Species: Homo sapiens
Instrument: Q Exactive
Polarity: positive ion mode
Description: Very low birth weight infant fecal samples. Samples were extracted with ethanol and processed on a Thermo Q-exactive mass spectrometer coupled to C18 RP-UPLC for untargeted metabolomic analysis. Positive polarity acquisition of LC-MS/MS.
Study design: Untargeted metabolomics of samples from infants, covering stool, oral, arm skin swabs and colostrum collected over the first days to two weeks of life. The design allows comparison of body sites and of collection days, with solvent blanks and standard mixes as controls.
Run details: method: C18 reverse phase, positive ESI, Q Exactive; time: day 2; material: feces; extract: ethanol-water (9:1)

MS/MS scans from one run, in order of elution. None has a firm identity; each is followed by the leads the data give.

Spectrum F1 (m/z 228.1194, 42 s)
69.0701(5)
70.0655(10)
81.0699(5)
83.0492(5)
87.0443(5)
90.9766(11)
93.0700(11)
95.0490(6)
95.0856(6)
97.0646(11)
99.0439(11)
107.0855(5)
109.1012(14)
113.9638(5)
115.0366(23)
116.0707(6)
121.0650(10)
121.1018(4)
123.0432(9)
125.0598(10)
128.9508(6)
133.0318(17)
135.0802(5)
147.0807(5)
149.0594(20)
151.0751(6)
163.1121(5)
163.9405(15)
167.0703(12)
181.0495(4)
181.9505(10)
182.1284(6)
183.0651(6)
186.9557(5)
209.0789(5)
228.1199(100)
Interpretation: Ion formula probably C9H19NNaO4+. A better scan would help confirm this.
Peak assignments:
  69.0701 C5H9+
  70.0655 C4H8N+
  81.0699 C6H9+
  83.0492 C5H7O+
  87.0443 C4H7O2+
  93.0700 C7H9+
  95.0490 C6H7O+
  95.0856 C7H11+
  97.0646 C6H9O+
  99.0439 C5H7O2+
  107.0855 C8H11+
  109.1012 C8H13+
  115.0366 C3H8NaO3+
  116.0707 C5H10NO2+
  121.0650 C8H9O+
  121.1018 C9H13+
  123.0432 C7H7O2+
  125.0598 C7H9O2+
  135.0802 C9H11O+
  151.0751 C9H11O2+
  228.1199 precursor

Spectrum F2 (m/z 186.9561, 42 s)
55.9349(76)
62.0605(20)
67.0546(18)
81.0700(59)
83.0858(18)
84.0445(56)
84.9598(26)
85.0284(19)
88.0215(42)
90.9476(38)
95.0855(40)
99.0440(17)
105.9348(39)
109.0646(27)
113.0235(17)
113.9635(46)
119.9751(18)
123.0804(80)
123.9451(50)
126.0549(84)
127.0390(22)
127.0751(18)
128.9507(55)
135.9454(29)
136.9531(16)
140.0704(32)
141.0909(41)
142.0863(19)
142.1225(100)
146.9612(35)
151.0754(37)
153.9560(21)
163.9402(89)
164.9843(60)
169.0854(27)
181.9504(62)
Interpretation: Reads as inorganic or metal-containing ion.

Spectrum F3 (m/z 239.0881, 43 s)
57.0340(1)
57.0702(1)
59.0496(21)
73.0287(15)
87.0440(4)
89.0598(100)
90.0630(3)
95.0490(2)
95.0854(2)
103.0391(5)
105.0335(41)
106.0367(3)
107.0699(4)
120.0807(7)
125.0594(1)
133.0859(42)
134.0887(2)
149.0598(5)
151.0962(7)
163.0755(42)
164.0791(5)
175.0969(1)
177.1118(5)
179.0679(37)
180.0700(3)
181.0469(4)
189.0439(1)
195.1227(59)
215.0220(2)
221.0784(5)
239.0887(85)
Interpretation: Ion formula probably C10H16NaO5+. A better scan would help confirm this.
Peak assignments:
  59.0496 C3H7O+
  73.0287 C3H5O2+
  89.0598 C4H9O2+
  103.0391 C4H7O3+
  105.0335 C7H5O+
  107.0699 C4H11O3+
  133.0859 C6H13O3+
  149.0598 C9H9O2+
  151.0962 C6H15O4+
  163.0755 C10H11O2+
  179.0679 C8H12NaO3+
  221.0784 C10H14NaO4+
  239.0887 precursor

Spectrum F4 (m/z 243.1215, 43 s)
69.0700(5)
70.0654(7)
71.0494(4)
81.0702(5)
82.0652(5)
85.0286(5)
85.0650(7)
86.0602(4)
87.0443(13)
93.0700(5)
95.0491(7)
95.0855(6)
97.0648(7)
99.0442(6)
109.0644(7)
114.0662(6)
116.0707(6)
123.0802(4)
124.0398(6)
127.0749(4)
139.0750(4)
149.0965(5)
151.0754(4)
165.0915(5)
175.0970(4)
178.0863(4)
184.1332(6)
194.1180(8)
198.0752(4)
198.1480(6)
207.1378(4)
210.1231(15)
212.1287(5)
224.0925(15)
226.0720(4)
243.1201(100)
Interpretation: Precursor loses C6H10O4 to 97.0648. Low-mass fragments fit 149.0965 C10H13O+, 95.0855 C7H11+, 93.0700 C7H9+, 87.0443 C4H7O2+, 86.0602 C4H8NO+, 85.0286 C4H5O2+, 82.0652 C5H8N+, 81.0702 C6H9+, 70.0654 C4H8N+, 69.0700 C5H9+. Possible markers: 70.0654 (proline immonium).

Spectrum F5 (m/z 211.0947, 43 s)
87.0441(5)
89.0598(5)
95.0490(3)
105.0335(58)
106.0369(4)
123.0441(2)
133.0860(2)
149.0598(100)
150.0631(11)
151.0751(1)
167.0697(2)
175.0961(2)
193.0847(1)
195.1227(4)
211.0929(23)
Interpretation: Ion formula probably C9H16NaO4+. Another ion of the same compound would help confirm this.

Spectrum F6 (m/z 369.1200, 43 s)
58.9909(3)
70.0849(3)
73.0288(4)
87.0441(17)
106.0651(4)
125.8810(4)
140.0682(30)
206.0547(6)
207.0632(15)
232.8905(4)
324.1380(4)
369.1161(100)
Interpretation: Low-mass fragments fit 106.0651 C7H8N+, 87.0441 C4H7O2+, 73.0288 C3H5O2+.

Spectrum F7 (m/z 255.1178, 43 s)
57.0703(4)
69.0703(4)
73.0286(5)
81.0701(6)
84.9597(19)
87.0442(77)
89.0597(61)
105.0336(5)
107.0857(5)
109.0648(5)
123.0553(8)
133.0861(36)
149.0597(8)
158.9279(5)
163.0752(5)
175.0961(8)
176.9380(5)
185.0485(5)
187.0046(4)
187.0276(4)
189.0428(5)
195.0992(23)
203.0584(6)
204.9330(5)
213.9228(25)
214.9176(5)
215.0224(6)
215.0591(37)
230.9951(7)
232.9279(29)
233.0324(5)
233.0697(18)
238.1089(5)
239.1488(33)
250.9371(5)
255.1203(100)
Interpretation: Low-mass fragments fit 107.0857 C8H11+, 89.0597 C4H9O2+, 87.0442 C4H7O2+, 81.0701 C6H9+, 73.0286 C3H5O2+, 69.0703 C5H9+. Possible markers: 89.0597 (polyethylene glycol unit).

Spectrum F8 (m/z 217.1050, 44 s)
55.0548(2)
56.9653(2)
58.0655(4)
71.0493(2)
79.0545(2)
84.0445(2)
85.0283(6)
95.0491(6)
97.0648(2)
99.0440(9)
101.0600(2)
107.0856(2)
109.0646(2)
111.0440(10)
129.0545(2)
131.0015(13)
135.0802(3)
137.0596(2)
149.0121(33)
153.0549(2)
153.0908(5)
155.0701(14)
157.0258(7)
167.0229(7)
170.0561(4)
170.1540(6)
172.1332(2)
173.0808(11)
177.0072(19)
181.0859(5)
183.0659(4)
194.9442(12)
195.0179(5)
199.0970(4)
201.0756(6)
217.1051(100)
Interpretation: Ion formula probably C9H14N4NaO+. A better scan would help confirm this.

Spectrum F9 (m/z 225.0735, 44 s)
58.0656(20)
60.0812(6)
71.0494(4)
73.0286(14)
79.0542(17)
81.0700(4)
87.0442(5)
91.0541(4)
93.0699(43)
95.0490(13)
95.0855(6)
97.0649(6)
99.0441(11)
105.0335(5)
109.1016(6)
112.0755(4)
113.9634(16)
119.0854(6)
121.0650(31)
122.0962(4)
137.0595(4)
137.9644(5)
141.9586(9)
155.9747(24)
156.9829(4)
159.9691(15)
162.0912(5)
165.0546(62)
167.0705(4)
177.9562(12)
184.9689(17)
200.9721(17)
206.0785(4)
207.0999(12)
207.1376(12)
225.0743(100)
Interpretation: C9H14NaO5+; most likely C9H14O5 as [M+Na]+. No structure assigned. A better scan would help confirm this.
Peak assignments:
  71.0494 C4H7O+
  73.0286 C3H5O2+
  79.0542 C6H7+
  81.0700 C6H9+
  87.0442 C4H7O2+
  91.0541 C7H7+
  93.0699 C7H9+
  95.0490 C6H7O+
  95.0855 C7H11+
  97.0649 C6H9O+
  99.0441 C5H7O2+
  105.0335 C7H5O+
  121.0650 C8H9O+
  137.0595 C8H9O2+
  165.0546 C9H9O3+
  167.0705 C9H11O3+
  225.0743 precursor

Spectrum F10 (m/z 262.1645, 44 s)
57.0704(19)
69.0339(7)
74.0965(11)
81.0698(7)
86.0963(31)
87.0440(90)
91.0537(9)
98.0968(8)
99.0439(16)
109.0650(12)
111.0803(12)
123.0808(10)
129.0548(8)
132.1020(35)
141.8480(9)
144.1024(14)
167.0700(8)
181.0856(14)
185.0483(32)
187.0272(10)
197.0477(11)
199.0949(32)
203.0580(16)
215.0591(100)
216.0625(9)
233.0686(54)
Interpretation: Composition C12H24NO5+; not identified further. A better scan would help confirm this.

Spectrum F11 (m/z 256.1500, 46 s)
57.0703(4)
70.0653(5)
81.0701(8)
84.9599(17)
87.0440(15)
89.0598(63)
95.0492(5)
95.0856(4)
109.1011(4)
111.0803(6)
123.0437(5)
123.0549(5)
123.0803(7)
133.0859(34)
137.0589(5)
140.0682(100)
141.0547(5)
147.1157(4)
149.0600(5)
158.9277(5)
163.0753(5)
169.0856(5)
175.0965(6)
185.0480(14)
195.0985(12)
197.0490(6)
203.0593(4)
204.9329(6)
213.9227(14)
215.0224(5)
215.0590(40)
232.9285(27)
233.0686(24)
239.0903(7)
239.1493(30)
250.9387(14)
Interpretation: Ion formula probably C11H23NNaO4+. Another ion of the same compound would help confirm this.
Peak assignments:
  70.0653 C4H8N+
  81.0701 C6H9+
  87.0440 C4H7O2+
  89.0598 C4H9O2+
  95.0492 C6H7O+
  95.0856 C7H11+
  109.1011 C8H13+
  111.0803 C7H11O+
  123.0437 C7H7O2+
  123.0803 C8H11O+
  133.0859 C6H13O3+
  137.0589 C8H9O2+
  140.0682 C5H11NNaO2+
  169.0856 C9H13O3+
  175.0965 C8H15O4+
  195.0985 C9H16NaO3+

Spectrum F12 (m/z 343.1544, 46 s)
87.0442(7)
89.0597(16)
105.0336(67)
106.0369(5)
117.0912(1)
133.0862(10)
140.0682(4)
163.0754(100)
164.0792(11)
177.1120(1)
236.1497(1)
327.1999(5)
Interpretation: [M+H]+ of C20H22O5; best candidate, uncertain: Di(propylene glycol) dibenzoate, CC(COCC(C)OC(=O)c1ccccc1)OC(=O)c1ccccc1.
Possible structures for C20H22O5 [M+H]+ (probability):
  Di(propylene glycol) dibenzoate, CC(COCC(C)OC(=O)c1ccccc1)OC(=O)c1ccccc1 (0.60)
  2-(2-benzoyloxypropoxy)propyl benzoate, CC(COC(=O)c1ccccc1)OCC(C)OC(=O)c1ccccc1 (0.11)
  3-(3-benzoyloxypropoxy)propyl benzoate, O=C(OCCCOCCCOC(=O)c1ccccc1)c1ccccc1 (0.10)
  2-(1-benzoyloxypropan-2-yloxy)propyl benzoate, CC(COC(=O)c1ccccc1)OC(C)COC(=O)c1ccccc1 (0.09)
  something else (0.10)
Peak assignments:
  87.0442 C4H7O2+
  105.0336 C7H5O+
  163.0754 C10H11O2+

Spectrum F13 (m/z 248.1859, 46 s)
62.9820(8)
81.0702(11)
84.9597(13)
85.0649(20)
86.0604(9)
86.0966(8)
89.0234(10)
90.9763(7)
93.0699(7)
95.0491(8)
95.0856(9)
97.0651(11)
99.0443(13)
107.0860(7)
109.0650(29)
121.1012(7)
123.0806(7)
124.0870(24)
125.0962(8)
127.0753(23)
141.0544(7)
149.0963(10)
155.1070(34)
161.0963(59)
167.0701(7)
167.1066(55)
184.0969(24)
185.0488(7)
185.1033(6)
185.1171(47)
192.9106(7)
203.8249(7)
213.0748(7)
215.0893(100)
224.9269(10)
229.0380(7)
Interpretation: C12H26NO4+; most likely C12H22O4 as [M+NH4]+. No structure assigned.
Peak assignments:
  81.0702 C6H9+
  85.0649 C5H9O+
  89.0234 C3H5O3+
  93.0699 C7H9+
  95.0491 C6H7O+
  95.0856 C7H11+
  97.0651 C6H9O+
  99.0443 C5H7O2+
  107.0860 C8H11+
  109.0650 C7H9O+
  121.1012 C9H13+
  123.0806 C8H11O+
  125.0962 C8H13O+
  127.0753 C7H11O2+
  149.0963 C10H13O+
  155.1070 C9H15O2+
  167.1066 C10H15O2+
  185.1171 C10H17O3+

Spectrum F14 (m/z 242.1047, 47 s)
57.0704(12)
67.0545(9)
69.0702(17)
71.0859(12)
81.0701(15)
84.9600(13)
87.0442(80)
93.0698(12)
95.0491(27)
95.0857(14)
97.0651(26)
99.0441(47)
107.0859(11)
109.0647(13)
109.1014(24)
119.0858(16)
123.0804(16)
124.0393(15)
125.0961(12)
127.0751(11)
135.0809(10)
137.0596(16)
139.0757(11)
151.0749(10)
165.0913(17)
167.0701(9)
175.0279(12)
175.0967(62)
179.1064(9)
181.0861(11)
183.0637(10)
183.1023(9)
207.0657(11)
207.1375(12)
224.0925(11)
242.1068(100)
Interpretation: Formula candidates: C8H20NO5S+ (score 0.14, explains 80%). Low-mass fragments fit 135.0809 C9H11O+, 119.0858 C9H11+, 109.1014 C8H13+, 107.0859 C8H11+, 97.0651 C6H9O+, 95.0857 C7H11+, 93.0698 C7H9+, 81.0701 C6H9+, 71.0859 C5H11+, 69.0702 C5H9+, 67.0545 C5H7+, 57.0704 C4H9+.

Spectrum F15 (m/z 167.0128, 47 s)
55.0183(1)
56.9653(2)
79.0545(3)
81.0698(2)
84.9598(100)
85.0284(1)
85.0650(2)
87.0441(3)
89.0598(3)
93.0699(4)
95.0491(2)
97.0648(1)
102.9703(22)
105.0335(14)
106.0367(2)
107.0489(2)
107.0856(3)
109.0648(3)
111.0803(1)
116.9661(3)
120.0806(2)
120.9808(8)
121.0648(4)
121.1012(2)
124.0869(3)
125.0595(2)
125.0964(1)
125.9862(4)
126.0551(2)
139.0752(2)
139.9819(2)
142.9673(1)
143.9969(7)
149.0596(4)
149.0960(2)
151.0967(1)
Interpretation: Reads as calcium adduct ion (CaC5H7N2O2+). A better scan would help confirm this.

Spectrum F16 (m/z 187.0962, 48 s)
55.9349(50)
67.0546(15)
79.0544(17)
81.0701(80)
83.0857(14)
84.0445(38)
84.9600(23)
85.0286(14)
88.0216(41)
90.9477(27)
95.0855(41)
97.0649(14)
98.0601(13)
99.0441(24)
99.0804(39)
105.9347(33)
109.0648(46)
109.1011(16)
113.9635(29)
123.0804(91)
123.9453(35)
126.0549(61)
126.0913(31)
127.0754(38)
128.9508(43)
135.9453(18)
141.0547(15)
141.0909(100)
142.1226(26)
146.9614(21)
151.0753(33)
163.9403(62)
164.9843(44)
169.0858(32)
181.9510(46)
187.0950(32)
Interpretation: Composition C9H15O4+; not identified further.
